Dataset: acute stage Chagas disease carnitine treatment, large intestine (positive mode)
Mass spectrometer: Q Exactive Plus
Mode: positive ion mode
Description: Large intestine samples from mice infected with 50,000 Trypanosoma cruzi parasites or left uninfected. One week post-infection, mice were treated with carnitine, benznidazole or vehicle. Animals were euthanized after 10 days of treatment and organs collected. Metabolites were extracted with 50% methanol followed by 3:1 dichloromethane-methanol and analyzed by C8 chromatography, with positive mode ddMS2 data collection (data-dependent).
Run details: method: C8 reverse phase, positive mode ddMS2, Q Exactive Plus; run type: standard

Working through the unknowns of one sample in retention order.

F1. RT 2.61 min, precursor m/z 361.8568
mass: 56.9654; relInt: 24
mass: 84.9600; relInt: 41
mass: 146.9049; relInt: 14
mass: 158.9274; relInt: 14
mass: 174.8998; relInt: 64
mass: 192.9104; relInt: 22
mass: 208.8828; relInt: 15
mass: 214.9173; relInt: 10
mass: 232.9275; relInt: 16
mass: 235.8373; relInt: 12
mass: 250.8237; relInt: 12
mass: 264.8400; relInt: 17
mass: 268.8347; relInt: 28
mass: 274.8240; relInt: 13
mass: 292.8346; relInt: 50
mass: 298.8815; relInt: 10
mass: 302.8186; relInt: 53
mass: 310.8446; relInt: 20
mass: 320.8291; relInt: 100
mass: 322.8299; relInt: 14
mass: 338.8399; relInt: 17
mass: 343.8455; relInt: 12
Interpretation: Likely inorganic or metal-containing ion. Confidence 0.80.

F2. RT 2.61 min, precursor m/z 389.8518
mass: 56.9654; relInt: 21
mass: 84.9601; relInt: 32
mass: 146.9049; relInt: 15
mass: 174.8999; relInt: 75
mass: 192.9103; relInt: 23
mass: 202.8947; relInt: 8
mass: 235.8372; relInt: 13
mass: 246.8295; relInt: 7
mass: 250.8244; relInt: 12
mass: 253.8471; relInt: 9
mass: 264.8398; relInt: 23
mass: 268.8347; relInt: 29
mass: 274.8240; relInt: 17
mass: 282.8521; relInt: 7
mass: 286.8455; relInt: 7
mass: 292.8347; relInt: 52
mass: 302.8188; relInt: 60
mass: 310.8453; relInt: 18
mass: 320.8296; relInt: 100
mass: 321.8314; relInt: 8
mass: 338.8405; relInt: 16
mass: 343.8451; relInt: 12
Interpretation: Likely inorganic or metal-containing ion. Confidence 0.65.

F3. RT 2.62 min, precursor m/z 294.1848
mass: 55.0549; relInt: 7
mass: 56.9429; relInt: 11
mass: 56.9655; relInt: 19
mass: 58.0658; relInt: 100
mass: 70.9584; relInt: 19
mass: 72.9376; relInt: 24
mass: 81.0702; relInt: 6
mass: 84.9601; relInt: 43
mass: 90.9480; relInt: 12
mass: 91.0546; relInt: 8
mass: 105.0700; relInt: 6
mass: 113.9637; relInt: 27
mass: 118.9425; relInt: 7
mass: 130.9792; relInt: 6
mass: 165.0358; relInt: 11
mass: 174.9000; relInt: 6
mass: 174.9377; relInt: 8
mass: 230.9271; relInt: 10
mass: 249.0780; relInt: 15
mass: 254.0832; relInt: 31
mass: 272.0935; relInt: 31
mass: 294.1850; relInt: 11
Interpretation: Best ion formula, uncertain: C20H24NO+. A better scan would help confirm this. Some main peaks are unassigned, so the spectrum may be mixed.

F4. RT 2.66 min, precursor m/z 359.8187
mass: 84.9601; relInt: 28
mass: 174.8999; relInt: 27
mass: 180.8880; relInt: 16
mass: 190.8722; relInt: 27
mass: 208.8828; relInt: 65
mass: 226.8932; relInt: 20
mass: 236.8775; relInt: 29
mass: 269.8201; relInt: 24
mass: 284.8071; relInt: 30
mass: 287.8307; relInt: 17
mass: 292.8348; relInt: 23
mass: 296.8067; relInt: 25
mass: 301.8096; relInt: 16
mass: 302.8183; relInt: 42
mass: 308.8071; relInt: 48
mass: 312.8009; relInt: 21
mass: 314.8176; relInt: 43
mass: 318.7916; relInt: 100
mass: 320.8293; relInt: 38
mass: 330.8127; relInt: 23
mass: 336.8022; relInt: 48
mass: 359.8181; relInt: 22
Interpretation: Likely inorganic or metal-containing ion. Confidence 0.80.

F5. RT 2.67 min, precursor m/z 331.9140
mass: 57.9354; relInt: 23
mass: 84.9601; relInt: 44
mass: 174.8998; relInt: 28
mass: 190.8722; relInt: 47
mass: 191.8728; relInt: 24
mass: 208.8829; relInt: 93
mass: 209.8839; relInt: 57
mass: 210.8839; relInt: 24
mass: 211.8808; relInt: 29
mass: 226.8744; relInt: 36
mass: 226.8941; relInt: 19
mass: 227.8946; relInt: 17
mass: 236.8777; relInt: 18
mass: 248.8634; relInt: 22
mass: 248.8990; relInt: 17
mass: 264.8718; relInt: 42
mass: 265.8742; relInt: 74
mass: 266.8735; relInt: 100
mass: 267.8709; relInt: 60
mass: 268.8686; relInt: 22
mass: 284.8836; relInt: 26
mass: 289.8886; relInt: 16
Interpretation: Likely inorganic or metal-containing ion. Confidence 0.80.

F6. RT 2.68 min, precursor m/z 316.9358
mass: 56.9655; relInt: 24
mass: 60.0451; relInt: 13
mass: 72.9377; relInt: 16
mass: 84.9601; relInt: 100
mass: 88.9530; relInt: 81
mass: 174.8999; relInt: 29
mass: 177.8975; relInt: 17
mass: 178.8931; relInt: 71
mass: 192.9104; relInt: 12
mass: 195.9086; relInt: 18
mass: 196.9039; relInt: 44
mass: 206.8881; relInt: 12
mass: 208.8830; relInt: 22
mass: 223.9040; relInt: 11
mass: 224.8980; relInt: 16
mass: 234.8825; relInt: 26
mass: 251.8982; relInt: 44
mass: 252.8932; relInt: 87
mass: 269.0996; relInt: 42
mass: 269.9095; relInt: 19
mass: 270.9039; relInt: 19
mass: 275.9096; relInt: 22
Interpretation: Likely inorganic or metal-containing ion. Confidence 0.65.

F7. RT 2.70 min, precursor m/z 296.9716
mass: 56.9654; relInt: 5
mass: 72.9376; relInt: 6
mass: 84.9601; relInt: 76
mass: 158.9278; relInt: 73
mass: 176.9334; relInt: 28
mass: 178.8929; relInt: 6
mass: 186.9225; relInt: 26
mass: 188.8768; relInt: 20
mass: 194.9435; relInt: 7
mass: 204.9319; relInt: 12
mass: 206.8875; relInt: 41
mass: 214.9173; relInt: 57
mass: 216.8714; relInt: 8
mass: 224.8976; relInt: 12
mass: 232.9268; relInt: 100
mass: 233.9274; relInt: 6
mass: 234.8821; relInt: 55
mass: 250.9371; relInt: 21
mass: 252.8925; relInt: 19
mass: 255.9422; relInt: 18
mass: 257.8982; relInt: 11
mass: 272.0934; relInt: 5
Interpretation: Likely inorganic or metal-containing ion. Confidence 0.80.

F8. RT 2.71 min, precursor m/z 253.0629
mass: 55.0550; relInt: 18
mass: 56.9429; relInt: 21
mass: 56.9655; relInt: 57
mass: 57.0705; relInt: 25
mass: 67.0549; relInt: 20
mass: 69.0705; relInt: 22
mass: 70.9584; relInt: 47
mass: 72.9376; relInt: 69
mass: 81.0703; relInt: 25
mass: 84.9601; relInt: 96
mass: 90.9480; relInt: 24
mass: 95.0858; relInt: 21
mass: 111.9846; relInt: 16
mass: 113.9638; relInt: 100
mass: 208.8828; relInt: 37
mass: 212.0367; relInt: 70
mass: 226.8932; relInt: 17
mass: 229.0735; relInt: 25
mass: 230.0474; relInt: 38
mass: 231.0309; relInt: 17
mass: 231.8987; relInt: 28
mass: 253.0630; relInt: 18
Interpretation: Reads as iron adduct ion (FeC10H17N2O2+). Confidence 0.81.
